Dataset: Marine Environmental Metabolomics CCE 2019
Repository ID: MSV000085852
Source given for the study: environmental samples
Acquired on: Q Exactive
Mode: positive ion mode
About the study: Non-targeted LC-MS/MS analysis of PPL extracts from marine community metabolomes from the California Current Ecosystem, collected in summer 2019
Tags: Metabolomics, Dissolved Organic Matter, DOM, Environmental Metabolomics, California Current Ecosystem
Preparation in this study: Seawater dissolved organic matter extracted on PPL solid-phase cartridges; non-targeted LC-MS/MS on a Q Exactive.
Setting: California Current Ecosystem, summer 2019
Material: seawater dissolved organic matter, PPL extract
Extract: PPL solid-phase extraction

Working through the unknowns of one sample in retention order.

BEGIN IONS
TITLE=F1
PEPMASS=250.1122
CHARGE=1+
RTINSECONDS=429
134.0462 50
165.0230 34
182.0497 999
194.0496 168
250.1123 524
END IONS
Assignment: Tentatively N-(3-methylbut-2-enyl)-2-methylsulfanyl-7H-purin-6-amine, CSc1nc(NCC=C(C)C)c2[nH]cnc2n1 (C11H15N5S, [M+H]+). Estimated probability 0.61.
Assigned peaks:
  m/z 134.0462 C5H4N5+ loss of C6H12S
  m/z 182.0497 C6H8N5S+ loss of C5H8
  m/z 194.0496 C7H8N5S+ loss of C4H8
  m/z 250.1123 C11H16N5S+ precursor
Ranked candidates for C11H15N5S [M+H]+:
  N-(3-methylbut-2-enyl)-2-methylsulfanyl-7H-purin-6-amine, CSc1nc(NCC=C(C)C)c2[nH]cnc2n1, p=61%
  something else, p=39%

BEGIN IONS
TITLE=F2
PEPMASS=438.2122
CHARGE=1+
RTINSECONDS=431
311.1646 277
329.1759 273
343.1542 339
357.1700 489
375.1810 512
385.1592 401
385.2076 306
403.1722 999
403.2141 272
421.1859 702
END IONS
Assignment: Likely formula C22H28O8 ([M+NH4]+, ion C22H32NO8+). Estimated probability 0.97.
Assigned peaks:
  m/z 311.1646 C20H23O3+ loss of C2H9NO5
  m/z 329.1759 C20H25O4+ loss of C2H7NO4
  m/z 343.1542 C20H23O5+ loss of C2H9NO3
  m/z 357.1700 C21H25O5+ loss of CH7NO3
  m/z 375.1810 C21H27O6+ loss of CH5NO2
  m/z 421.1859 C22H29O8+ loss of NH3

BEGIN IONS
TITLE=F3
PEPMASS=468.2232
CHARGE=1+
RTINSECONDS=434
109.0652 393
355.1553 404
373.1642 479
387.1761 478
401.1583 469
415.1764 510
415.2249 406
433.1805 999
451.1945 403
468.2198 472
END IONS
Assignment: Likely formula C23H30O9 ([M+NH4]+, ion C23H34NO9+). Estimated probability 0.95.
Assigned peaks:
  m/z 109.0652 C7H9O+
  m/z 355.1553 C21H23O5+ loss of C2H11NO4
  m/z 415.1764 C23H27O7+ loss of 2 H2O + NH3
  m/z 468.2198 C23H34NO9+ precursor

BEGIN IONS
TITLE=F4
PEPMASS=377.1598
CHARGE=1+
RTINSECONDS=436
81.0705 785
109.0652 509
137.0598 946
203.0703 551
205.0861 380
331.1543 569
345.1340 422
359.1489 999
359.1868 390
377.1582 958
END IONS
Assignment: Mass differences fit CH4O to 345.1340, CH2O2 to 331.1543. By mass alone: 109.0652 C7H9O+, 81.0705 C6H9+.

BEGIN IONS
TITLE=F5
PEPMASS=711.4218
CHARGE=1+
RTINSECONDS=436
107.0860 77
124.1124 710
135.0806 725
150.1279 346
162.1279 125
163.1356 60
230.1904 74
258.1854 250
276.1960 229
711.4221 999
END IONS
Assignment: Tentative formulas, best first: C40H59N2O9+, score 0.53. Top candidate: [M+H]+ of C40H58N2O9. Assuming C40H59N2O9+: peaks explained: 276.1960 C17H26NO2+, 258.1854 C17H24NO+, 230.1904 C16H24N+, 162.1279 C11H16N+, 150.1279 C10H16N+, 135.0806 C9H11O+, 124.1124 C8H14N+, 107.0860 C8H11+.

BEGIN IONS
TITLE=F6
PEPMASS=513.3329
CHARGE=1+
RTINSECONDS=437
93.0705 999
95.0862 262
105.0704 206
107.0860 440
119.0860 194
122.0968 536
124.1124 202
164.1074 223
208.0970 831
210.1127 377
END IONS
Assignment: Ion formula probably C30H45N2O5+. Estimated probability 0.82.
Assigned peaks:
  m/z 93.0705 C7H9+
  m/z 95.0862 C7H11+
  m/z 105.0704 C8H9+
  m/z 107.0860 C8H11+
  m/z 119.0860 C9H11+
  m/z 122.0968 C8H12N+
  m/z 124.1124 C8H14N+
  m/z 164.1074 C10H14NO+
  m/z 208.0970 C11H14NO3+
  m/z 210.1127 C11H16NO3+

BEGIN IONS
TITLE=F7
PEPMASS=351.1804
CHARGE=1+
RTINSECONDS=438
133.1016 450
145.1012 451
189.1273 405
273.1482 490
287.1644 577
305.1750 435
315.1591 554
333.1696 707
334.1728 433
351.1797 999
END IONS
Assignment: Likely formula C19H26O6 ([M+H]+, ion C19H27O6+). Estimated probability 0.87.
Assigned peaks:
  m/z 189.1273 C13H17O+ loss of C6H10O5
  m/z 287.1644 C18H23O3+ loss of CH2O2 + H2O
  m/z 305.1750 C18H25O4+ loss of CH2O2
  m/z 315.1591 C19H23O4+ loss of 2 H2O
  m/z 351.1797 C19H27O6+ precursor

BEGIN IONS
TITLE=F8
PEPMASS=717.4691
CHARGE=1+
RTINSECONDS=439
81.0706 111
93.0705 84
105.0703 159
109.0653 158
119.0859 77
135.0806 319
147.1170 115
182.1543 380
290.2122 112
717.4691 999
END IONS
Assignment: Tentative formulas, best first: C40H65N2O9+, score 0.74. Top candidate: [M+H]+ of C40H64N2O9. Assuming C40H65N2O9+: main product ions: 290.2122 C18H28NO2+, 182.1543 C11H20NO+, 147.1170 C11H15+, 135.0806 C9H11O+, 119.0859 C9H11+, 109.0653 C7H9O+, 105.0703 C8H9+, 93.0705 C7H9+, 81.0706 C6H9+.

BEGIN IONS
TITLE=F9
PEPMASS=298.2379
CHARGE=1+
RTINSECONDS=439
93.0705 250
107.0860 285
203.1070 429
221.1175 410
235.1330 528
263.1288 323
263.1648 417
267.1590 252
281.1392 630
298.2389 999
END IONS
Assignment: Ion formula probably C17H32NO3+. Some main peaks are unassigned, so the spectrum may be mixed.

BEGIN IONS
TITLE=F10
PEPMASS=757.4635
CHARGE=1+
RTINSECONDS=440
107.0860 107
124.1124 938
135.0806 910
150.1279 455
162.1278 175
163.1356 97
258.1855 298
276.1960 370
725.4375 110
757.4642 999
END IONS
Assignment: By mass alone: 162.1278 C11H16N+, 150.1279 C10H16N+, 135.0806 C9H11O+, 124.1124 C8H14N+, 107.0860 C8H11+. Tentative formulas, best first: C42H65N2O10+, score 0.30.

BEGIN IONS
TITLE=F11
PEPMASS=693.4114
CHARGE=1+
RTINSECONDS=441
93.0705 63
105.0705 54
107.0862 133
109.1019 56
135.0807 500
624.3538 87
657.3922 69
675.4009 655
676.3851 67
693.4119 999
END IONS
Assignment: Mass differences fit 2 H2O to 657.3922. Tentative formulas, best first: C40H57N2O8+, score 0.75. Top candidate: [M+H]+ of C40H56N2O8. Assuming C40H57N2O8+: peaks explained: 676.3851 C40H54NO8+, 675.4009 C40H55N2O7+, 657.3922 C40H53N2O6+, 624.3538 C36H50NO8+, 135.0807 C9H11O+, 109.1019 C8H13+, 107.0862 C8H11+, 105.0705 C8H9+, 93.0705 C7H9+.

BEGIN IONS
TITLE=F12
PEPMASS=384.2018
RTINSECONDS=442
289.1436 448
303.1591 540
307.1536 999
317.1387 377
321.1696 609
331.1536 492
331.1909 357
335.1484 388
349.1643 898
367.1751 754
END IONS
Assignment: Likely formula C19H26O7 ([M+NH4]+, ion C19H30NO7+).

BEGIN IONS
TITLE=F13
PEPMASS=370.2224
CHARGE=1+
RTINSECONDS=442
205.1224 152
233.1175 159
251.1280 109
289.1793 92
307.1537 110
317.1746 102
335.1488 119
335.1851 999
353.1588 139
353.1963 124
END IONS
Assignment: Likely formula C19H28O6 ([M+NH4]+, ion C19H32NO6+).

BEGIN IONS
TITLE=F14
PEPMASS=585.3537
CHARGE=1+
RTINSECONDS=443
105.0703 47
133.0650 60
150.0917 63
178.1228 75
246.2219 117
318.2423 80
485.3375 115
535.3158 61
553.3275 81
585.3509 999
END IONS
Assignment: By mass alone: 150.0917 C9H12NO+, 133.0650 C9H9O+, 105.0703 C8H9+.

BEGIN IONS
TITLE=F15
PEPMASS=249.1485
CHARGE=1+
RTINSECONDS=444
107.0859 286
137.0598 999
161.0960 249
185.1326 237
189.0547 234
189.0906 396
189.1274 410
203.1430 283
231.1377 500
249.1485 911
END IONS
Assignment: Likely formula C15H20O3 ([M+H]+, ion C15H21O3+). Estimated probability 0.78.
Assigned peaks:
  m/z 107.0859 C8H11+ loss of C7H10O3
  m/z 137.0598 C8H9O2+ loss of C7H12O
  m/z 161.0960 C11H13O+ loss of C4H8O2
  m/z 185.1326 C14H17+ loss of CH2O2 + H2O
  m/z 189.1274 C13H17O+ loss of C2H4O2
  m/z 203.1430 C14H19O+ loss of CH2O2
  m/z 231.1377 C15H19O2+ loss of H2O
  m/z 249.1485 C15H21O3+ precursor

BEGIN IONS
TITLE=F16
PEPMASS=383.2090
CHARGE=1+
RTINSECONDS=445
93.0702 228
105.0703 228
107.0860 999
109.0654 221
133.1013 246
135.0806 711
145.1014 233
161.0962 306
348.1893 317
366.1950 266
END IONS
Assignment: Likely formula C20H31ClN2O3 ([M+H]+, ion C20H32ClN2O3+). This scan alone may not settle the call. Estimated probability 0.74.
Assigned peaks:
  m/z 93.0702 C7H9+
  m/z 105.0703 C8H9+
  m/z 107.0860 C8H11+
  m/z 109.0654 C7H9O+
  m/z 135.0806 C9H11O+
  m/z 161.0962 C11H13O+

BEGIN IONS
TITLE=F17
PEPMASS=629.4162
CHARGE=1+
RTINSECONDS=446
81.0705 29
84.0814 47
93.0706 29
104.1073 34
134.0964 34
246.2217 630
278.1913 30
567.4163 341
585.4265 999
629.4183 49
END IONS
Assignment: Ion formula probably C36H57N2O7+. Estimated probability 0.53.
Assigned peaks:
  m/z 84.0814 C5H10N+
  m/z 246.2217 C17H28N+
  m/z 567.4163 C35H55N2O4+ loss of CH2O3
  m/z 585.4265 C35H57N2O5+ loss of CO2
  m/z 629.4183 C36H57N2O7+ precursor

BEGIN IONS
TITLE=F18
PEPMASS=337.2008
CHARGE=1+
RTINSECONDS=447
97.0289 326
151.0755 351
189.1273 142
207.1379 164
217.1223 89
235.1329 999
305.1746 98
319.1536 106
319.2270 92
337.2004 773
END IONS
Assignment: Likely formula C19H28O5 ([M+H]+, ion C19H29O5+). Estimated probability 0.82.
Assigned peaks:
  m/z 97.0289 C5H5O2+
  m/z 151.0755 C9H11O2+ loss of C10H18O3
  m/z 189.1273 C13H17O+ loss of C6H12O4
  m/z 207.1379 C13H19O2+ loss of C6H10O3
  m/z 217.1223 C14H17O2+ loss of C5H12O3
  m/z 235.1329 C14H19O3+ loss of C5H10O2
  m/z 337.2004 C19H29O5+ precursor

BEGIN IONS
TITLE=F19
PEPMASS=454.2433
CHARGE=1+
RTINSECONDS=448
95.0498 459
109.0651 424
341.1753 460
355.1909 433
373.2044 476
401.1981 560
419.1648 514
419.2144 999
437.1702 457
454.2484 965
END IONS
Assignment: By mass alone: 109.0651 C7H9O+, 95.0498 C6H7O+.

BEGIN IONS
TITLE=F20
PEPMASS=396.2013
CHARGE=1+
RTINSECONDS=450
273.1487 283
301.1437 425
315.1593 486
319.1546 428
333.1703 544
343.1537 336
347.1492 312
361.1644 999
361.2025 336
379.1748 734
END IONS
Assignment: Likely formula C20H26O7 ([M+NH4]+, ion C20H30NO7+). Estimated probability 0.98.
Assigned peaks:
  m/z 273.1487 C17H21O3+ loss of C3H9NO4
  m/z 301.1437 C18H21O4+ loss of C2H9NO3
  m/z 315.1593 C19H23O4+ loss of CH7NO3
  m/z 319.1546 C18H23O5+ loss of C2H7NO2
  m/z 333.1703 C19H25O5+ loss of CH5NO2
  m/z 347.1492 C19H23O6+ loss of CH7NO

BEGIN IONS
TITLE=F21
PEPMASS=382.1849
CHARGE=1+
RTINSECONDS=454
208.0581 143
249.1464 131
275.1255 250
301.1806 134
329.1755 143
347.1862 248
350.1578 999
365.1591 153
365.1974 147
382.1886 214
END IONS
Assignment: Ion formula probably C19H28NO7+. This scan alone may not settle the call.

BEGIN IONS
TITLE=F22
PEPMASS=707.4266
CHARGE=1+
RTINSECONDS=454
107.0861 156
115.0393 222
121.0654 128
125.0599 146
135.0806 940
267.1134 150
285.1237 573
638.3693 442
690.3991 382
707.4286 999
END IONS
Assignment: By mass alone: 135.0806 C9H11O+, 125.0599 C7H9O2+, 121.0654 C8H9O+, 115.0393 C5H7O3+, 107.0861 C8H11+.

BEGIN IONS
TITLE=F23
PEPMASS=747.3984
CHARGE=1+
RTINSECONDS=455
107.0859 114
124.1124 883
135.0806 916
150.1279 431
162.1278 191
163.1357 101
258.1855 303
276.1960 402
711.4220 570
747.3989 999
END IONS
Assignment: By mass alone: 162.1278 C11H16N+, 150.1279 C10H16N+, 135.0806 C9H11O+, 124.1124 C8H14N+, 107.0859 C8H11+.

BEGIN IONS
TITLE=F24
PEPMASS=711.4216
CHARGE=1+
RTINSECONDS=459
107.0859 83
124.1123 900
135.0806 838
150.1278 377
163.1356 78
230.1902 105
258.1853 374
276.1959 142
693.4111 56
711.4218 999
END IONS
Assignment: Tentative formulas, best first: C40H59N2O9+, score 0.75. Top candidate: [M+H]+ of C40H58N2O9. Assuming C40H59N2O9+: assigned ions: 693.4111 C40H57N2O8+, 276.1959 C17H26NO2+, 258.1853 C17H24NO+, 230.1902 C16H24N+, 150.1278 C10H16N+, 135.0806 C9H11O+, 124.1123 C8H14N+, 107.0859 C8H11+.

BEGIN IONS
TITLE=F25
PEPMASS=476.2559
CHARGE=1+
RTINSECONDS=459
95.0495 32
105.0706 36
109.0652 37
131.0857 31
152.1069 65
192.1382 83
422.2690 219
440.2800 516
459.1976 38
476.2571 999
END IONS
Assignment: Mass differences fit HCl to 440.2800. By mass alone: 131.0857 C10H11+, 109.0652 C7H9O+, 105.0706 C8H9+, 95.0495 C6H7O+.

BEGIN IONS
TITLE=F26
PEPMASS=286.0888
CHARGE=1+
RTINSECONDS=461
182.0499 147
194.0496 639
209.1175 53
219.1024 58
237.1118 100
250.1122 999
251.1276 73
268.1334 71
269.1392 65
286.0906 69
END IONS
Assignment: Ion formula probably C11H17ClN5S+. Estimated probability 0.86.
Assigned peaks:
  m/z 182.0499 C6H8N5S+ loss of C5H9Cl
  m/z 194.0496 C7H8N5S+ loss of C4H9Cl
  m/z 250.1122 C11H16N5S+ loss of HCl
  m/z 286.0906 C11H17ClN5S+ precursor

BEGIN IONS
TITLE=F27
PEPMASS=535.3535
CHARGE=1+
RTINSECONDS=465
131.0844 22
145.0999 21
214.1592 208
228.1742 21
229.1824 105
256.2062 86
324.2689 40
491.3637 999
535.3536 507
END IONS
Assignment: Ion formula probably C33H47N2O4+. Estimated probability 0.85.
Assigned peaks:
  m/z 214.1592 C15H20N+
  m/z 229.1824 C16H23N+•
  m/z 256.2062 C18H26N+
  m/z 491.3637 C32H47N2O2+ loss of CO2
  m/z 535.3536 C33H47N2O4+ precursor

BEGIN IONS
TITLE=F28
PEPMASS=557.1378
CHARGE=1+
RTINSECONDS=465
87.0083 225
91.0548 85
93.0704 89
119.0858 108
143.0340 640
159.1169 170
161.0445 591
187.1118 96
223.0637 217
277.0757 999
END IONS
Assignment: By mass alone: 159.1169 C12H15+, 143.0340 C6H7O4+, 119.0858 C9H11+, 93.0704 C7H9+, 91.0548 C7H7+, 87.0083 C3H3O3+.

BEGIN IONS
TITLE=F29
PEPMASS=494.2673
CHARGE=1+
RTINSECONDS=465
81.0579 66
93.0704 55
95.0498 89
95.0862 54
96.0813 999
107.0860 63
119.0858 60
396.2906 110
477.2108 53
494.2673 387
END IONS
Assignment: Mass differences fit H3PO4 to 396.2906. Tentative formulas, best first: C26H41NO6P+, score 0.60. Top candidate: [M+H]+ of C26H40NO6P. Assuming C26H41NO6P+: main product ions: 396.2906 C26H38NO2+, 119.0858 C9H11+, 107.0860 C8H11+, 96.0813 C6H10N+, 95.0862 C7H11+, 95.0498 C6H7O+, 93.0704 C7H9+.

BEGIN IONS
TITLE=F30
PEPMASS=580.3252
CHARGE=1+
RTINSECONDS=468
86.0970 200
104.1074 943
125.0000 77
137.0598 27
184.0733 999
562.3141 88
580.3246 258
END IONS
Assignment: Tentative formulas, best first: C27H51NO10P+, score 0.65. Top candidate: [M+H]+ of C27H50NO10P. Assuming C27H51NO10P+: fragment formulas: 562.3141 C27H49NO9P+, 184.0733 C5H15NO4P+, 125.0000 C2H6O4P+, 104.1074 C5H14NO+, 86.0970 C5H12N+.

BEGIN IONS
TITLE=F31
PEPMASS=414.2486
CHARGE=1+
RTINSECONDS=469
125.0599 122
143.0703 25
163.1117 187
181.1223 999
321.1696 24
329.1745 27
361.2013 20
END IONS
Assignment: Likely formula C21H32O7 ([M+NH4]+, ion C21H36NO7+). Estimated probability 0.76.
Assigned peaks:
  m/z 125.0599 C7H9O2+
  m/z 163.1117 C11H15O+
  m/z 181.1223 C11H17O2+

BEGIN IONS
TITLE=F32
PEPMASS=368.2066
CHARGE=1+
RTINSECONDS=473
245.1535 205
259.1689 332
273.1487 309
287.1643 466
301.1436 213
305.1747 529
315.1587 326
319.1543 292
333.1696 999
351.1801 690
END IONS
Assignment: Likely formula C19H26O6 ([M+NH4]+, ion C19H30NO6+). Estimated probability 0.96.
Assigned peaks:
  m/z 245.1535 C16H21O2+ loss of C3H9NO4
  m/z 273.1487 C17H21O3+ loss of C2H9NO3
  m/z 287.1643 C18H23O3+ loss of CH7NO3
  m/z 301.1436 C18H21O4+ loss of CH9NO2
  m/z 305.1747 C18H25O4+ loss of CH5NO2
  m/z 319.1543 C18H23O5+ loss of CH7NO

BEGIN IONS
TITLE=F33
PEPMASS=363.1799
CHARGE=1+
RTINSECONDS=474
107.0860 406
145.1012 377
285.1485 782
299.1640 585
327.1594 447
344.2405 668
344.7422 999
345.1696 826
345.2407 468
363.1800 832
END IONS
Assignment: Likely formula C20H26O6 ([M+H]+, ion C20H27O6+). Estimated probability 0.95.
Assigned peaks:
  m/z 107.0860 C8H11+
  m/z 285.1485 C18H21O3+ loss of C2H6O3
  m/z 327.1594 C20H23O4+ loss of 2 H2O
  m/z 363.1800 C20H27O6+ precursor

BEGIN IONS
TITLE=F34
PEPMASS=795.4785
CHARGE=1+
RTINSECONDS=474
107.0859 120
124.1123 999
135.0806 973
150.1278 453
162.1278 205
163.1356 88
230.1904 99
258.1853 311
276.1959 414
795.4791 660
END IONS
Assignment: By mass alone: 162.1278 C11H16N+, 150.1278 C10H16N+, 135.0806 C9H11O+, 124.1123 C8H14N+, 107.0859 C8H11+.
